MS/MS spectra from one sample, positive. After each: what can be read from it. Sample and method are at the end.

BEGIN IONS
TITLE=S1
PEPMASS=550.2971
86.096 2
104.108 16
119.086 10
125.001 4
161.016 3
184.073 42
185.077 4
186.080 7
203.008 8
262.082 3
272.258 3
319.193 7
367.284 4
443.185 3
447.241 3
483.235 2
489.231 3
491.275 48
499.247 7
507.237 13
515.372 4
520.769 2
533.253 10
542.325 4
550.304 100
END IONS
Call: Small ions: 119.086 C9H11+, 104.108 C5H14NO+. Commonly read as 104.108 (choline), though other structures fit. Retention time: 1.4 min.

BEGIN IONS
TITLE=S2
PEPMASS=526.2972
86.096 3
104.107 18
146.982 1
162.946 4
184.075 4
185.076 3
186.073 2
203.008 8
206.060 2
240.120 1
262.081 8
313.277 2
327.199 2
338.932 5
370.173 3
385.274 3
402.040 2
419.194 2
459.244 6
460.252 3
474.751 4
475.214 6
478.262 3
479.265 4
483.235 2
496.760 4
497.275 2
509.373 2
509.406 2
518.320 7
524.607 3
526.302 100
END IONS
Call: Small ions: 104.107 C5H14NO+, 86.096 C5H12N+. Commonly read as 104.107 (choline), though other structures fit. Retention time: 1.7 min.

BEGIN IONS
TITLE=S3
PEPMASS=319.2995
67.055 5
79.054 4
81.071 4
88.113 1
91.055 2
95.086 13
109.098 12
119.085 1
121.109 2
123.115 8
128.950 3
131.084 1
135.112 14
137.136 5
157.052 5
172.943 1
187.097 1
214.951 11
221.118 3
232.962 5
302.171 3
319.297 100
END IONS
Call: Tentative composition C22H39O+. This ion alone may not settle the call. Retention time: 3.9 min.

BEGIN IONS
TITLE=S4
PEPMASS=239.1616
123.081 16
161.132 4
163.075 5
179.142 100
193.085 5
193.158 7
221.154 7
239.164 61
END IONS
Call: No confident match or formula. Retention time: 0.7 min.

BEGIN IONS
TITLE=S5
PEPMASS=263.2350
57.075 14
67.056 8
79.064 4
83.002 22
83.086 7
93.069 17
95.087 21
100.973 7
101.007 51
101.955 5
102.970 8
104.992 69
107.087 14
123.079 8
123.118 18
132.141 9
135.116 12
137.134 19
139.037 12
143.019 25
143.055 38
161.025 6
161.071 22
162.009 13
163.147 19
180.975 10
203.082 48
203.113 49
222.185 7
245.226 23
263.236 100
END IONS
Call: The ion is C18H31O+. This scan alone may not settle the call. Some main peaks are unassigned, so the spectrum may be mixed. Retention time: 3.1 min.

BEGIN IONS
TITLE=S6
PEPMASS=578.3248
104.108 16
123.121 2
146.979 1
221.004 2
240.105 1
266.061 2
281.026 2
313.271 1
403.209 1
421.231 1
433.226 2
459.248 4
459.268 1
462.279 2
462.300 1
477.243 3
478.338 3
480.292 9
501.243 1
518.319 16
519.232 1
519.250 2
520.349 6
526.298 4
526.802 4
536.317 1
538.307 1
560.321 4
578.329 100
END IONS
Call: Precursor loses C3H9N to 519.250. Small ions: 104.108 C5H14NO+. Commonly read as 104.108 (choline), though other structures fit. Retention time: 1.7 min.

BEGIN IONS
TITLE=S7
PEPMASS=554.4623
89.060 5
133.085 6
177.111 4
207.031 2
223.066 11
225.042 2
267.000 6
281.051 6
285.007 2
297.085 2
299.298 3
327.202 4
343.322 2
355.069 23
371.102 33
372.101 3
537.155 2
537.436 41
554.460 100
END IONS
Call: Precursor loses NH3 to 537.436. Small ions: 89.060 C4H9O2+. Retention time: 3.0 min.

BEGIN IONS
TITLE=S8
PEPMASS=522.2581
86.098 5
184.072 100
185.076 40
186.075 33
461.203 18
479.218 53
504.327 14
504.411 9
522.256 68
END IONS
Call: Tentative composition C25H42NNaO7P+. Likely class: Glycerophospholipids. This ion alone may not settle the call. Retention time: 1.2 min.
Peak formulas, by exact mass: 522.256 C25H42NNaO7P+ (precursor) | 479.218 C23H37NaO7P+ (loss of C2H5N)

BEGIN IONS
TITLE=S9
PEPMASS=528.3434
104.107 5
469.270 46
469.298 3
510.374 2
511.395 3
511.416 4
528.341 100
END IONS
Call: C26H52NNaO6P+; most likely C26H52NO6P as [M+Na]+. No structure assigned. Retention time: 2.2 min.
Peak formulas, by exact mass: 528.341 C26H52NNaO6P+ (precursor) | 469.270 C23H43NaO6P+ (loss of C3H9N) | 104.107 C5H14NO+

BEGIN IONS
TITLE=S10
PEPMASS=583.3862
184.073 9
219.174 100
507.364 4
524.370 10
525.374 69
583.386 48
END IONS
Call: Tentative composition C33H51N4O5+. Retention time: 2.5 min.
Peak formulas, by exact mass: 583.386 C33H51N4O5+ (precursor) | 219.174 C15H23O+
Possible structures for C33H47N3O5 [M+NH4]+ (probability): CC(C)(C)c1cc(Cn2c(=O)[nH]c(=O)n(Cc3cc(C(C)(C)C)c(O)c(C(C)(C)C)c3)c2=O)cc(C(C)(C)C)c1O: 0.46 | not listed: 0.54

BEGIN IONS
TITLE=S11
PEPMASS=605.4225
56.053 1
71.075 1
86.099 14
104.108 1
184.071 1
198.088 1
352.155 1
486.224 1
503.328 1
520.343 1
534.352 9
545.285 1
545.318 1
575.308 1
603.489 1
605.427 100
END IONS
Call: Tentative composition C30H62NaO10+. This ion alone may not settle the call. Retention time: 1.4 min.

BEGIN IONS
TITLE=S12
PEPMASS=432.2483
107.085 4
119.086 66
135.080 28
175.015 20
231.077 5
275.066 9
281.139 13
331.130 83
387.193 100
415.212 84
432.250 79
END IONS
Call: Small ions: 119.086 C9H11+. Formula candidates: C23H34N3O5+, score 0.15. Retention time: 0.7 min.

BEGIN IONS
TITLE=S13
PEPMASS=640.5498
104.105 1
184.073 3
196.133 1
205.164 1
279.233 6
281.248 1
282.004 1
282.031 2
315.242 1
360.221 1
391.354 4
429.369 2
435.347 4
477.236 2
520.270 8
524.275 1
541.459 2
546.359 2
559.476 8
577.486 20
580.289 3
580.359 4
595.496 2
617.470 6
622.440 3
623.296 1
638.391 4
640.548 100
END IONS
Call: Tentative composition C38H74NO6+. Retention time: 2.4 min.

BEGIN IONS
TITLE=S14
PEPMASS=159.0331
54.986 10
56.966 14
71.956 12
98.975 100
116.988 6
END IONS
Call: Likely inorganic or metal-containing ion. Retention time: 1.1 min.

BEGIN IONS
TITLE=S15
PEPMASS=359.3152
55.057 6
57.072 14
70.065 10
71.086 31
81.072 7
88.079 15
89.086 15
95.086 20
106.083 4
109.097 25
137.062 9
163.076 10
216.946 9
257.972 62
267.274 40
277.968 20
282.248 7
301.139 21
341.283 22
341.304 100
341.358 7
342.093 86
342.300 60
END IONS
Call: Precursor loses H2O to 341.304. Small ions: 95.086 C7H11+, 71.086 C5H11+, 70.065 C4H8N+. Retention time: 3.8 min.

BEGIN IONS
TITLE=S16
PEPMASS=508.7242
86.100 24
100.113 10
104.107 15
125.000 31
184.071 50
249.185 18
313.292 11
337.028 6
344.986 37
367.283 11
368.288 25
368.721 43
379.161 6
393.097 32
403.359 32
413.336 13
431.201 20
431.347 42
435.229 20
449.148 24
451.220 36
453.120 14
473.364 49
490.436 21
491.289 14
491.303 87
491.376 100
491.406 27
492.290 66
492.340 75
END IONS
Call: Small ions: 104.107 C5H14NO+, 100.113 C6H14N+. Retention time: 2.0 min.

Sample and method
Organism or sample type: Homo sapiens
Preparation in this study: Serum lipid extraction.
Clinical group: benign multiple sclerosis
Method: LC-QTOF positive mode
Material: serum
Study: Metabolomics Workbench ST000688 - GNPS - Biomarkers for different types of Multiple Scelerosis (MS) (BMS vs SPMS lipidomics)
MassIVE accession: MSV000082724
